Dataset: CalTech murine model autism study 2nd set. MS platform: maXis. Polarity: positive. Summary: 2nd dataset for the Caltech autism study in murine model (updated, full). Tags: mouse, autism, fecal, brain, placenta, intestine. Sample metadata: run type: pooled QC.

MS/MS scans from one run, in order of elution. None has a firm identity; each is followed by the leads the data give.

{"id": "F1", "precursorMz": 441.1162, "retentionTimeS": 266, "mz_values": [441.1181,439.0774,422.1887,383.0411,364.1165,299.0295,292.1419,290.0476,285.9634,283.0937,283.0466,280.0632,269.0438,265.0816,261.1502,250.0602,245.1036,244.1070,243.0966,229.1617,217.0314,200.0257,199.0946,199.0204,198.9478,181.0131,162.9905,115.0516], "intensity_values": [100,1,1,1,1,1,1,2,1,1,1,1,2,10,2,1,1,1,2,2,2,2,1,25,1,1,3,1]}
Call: Ion formula probably C21H22NaO9+. Estimated probability 0.84.
Assigned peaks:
  181.0131: C8H5O5+
  198.9478: C4NaO8+
  199.0204: C6H8NaO6+
  217.0314: C6H10NaO7+
  245.1036: C11H17O6+
  283.0466: C12H11O8+
  283.0937: C15H16NaO4+
  441.1181: C21H22NaO9+ (precursor)

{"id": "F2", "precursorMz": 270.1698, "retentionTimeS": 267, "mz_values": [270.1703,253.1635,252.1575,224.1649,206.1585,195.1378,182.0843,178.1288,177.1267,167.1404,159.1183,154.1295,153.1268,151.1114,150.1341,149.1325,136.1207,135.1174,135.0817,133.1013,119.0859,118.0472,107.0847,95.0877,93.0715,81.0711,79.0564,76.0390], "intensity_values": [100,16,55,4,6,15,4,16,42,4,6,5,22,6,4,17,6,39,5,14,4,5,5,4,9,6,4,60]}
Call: Ion C14H24NO4+, likely [M+H]+ of C14H23NO4; structure open. Class: Carboxylic acids and derivatives. Estimated probability 0.87.
Assigned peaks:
  76.0390: C2H6NO2+
  81.0711: C6H9+
  107.0847: C8H11+
  119.0859: C9H11+
  133.1013: C10H13+
  135.0817: C9H11O+
  135.1174: C10H15+
  149.1325: C11H17+
  151.1114: C10H15O+
  153.1268: C10H17O+
  159.1183: C12H15+
  177.1267: C12H17O+ loss of C2H7NO3
  195.1378: C12H19O2+ loss of C2H5NO2
  224.1649: C13H22NO2+ loss of CH2O2
  270.1703: C14H24NO4+ (precursor)

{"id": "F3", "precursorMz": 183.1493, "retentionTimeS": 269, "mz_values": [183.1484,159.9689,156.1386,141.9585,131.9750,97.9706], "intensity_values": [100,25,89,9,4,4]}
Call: Ion C10H19N2O+, likely [M+H]+ of C10H18N2O; structure open. Estimated probability 0.89.
Assigned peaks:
  156.1386: C9H18NO+ loss of HCN
  183.1484: C10H19N2O+ (precursor)

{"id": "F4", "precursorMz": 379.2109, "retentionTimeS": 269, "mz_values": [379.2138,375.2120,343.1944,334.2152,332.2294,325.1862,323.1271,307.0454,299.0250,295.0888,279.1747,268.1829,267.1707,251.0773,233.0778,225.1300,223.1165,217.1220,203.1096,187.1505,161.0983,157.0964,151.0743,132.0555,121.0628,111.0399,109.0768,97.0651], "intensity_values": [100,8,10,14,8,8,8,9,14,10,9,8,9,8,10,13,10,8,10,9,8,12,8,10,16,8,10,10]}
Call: Ion formula probably C21H31O6+.

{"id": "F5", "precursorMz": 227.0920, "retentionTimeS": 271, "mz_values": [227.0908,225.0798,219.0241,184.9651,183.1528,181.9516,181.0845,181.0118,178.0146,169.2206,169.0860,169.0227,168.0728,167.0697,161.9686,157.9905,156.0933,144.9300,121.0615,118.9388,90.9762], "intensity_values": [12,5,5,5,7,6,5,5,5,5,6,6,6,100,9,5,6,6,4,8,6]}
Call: Ion C11H15O5+, likely [M+H]+ of C11H14O5; structure open. Estimated probability 0.72.
Candidates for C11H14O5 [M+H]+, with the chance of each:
  3-(3,4-dihydroxy-5-methoxyphenyl)butanoic acid, COc1cc(C(C)CC(=O)O)cc(O)c1O: 0.12
  3-(3-hydroxy-2,4-dimethoxyphenyl)propanoic acid, COc1ccc(CCC(=O)O)c(OC)c1O: 0.03
  something else: 0.85
Assigned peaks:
  167.0697: C9H11O3+ loss of C2H4O2
  169.0860: C9H13O3+ loss of C2H2O2
  227.0908: C11H15O5+ (precursor)

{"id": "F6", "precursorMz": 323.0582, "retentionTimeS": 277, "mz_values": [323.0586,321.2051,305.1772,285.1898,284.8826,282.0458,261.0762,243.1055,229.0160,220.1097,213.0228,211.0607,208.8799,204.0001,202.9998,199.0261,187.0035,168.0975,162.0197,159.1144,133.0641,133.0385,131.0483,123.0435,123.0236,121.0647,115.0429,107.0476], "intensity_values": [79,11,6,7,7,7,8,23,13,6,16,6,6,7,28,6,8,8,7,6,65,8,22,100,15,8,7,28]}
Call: Ion C15H15O6S+, likely [M+H]+ of C15H14O6S; structure open. Estimated probability 0.84.
Candidates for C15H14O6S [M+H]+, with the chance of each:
  O=S(=O)(O)Oc1ccc(C2COc3cc(O)ccc3C2)cc1: 0.32
  something else: 0.68
Assigned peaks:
  121.0647: C8H9O+
  123.0435: C7H7O2+
  131.0483: C9H7O+
  133.0641: C9H9O+
  202.9998: C7H7O5S+
  211.0607: C10H11O5+
  213.0228: C9H9O4S+
  229.0160: C9H9O5S+ loss of C6H6O
  261.0762: C14H13O5+ loss of CH2OS
  323.0586: C15H15O6S+ (precursor)

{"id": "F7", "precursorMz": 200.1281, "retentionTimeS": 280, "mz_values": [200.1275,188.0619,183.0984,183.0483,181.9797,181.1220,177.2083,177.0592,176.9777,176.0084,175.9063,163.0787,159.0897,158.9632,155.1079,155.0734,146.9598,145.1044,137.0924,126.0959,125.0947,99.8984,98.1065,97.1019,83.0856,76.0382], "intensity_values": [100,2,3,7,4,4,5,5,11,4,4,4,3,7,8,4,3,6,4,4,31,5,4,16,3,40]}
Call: Ion C10H18NO3+, likely [M+H]+ of C10H17NO3; structure open.

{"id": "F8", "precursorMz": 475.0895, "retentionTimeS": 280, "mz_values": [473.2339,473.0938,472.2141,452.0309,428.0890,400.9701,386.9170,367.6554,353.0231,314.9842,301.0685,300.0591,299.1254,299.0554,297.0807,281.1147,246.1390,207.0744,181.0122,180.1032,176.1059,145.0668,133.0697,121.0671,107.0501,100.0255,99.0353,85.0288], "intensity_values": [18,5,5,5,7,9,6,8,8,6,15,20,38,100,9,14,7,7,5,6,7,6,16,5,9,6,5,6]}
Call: Ion formula probably C22H19O12+.

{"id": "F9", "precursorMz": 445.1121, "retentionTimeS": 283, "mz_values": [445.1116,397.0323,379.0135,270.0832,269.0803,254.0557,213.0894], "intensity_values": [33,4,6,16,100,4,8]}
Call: Losses from the precursor: C6H8O6 to 269.0803. Candidate ion formulas, none certain: C14H25N2O12S+, score 0.08.

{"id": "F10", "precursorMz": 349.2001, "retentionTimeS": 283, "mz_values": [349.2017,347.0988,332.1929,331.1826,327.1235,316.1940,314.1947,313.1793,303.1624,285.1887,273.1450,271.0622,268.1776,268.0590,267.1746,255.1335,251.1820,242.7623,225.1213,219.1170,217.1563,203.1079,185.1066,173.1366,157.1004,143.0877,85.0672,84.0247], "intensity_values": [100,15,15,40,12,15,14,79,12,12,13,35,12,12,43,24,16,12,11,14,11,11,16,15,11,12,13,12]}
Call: Ion C20H29O5+, likely [M+H]+ of C20H28O5; structure open. Much of the strong signal is not assigned to this ion.

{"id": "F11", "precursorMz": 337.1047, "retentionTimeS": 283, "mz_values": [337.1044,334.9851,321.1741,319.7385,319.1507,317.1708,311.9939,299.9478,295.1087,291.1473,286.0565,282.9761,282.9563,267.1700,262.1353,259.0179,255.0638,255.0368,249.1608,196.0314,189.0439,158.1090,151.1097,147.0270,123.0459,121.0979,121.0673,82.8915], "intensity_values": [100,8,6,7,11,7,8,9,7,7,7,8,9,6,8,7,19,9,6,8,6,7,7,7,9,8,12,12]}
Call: Ion formula probably C18H18NaO5+.

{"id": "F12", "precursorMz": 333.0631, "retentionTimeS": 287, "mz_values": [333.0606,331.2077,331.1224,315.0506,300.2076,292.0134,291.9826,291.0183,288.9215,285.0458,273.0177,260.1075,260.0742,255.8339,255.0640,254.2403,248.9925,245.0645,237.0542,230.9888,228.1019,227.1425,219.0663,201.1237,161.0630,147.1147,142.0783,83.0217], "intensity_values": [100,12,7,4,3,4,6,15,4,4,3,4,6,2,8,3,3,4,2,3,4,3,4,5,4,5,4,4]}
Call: Ion formula C12H14N4NaO4S+; adduct and structure open. This ion alone may not settle the call.

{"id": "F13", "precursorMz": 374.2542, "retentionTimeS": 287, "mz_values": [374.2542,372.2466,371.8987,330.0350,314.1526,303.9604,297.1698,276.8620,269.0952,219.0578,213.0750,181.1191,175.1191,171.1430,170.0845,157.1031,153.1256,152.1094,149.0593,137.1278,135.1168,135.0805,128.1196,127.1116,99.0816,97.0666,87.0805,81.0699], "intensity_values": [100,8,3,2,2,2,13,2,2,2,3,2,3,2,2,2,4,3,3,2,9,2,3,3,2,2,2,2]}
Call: Not annotated.

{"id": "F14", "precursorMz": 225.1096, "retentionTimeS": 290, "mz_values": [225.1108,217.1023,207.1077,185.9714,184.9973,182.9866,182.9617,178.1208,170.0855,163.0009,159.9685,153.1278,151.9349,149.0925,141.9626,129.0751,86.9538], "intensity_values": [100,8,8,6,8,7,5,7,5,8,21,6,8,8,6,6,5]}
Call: Ion formula C10H18NaO4+; adduct and structure open. This ion alone may not settle the call.

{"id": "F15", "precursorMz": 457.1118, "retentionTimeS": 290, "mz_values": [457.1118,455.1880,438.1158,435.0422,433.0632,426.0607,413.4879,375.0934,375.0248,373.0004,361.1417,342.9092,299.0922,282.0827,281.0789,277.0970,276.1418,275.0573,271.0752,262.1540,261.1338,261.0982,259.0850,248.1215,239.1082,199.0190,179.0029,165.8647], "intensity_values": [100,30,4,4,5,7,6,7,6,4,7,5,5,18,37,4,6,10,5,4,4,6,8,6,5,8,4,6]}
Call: Ion formula probably C21H22NaO10+.
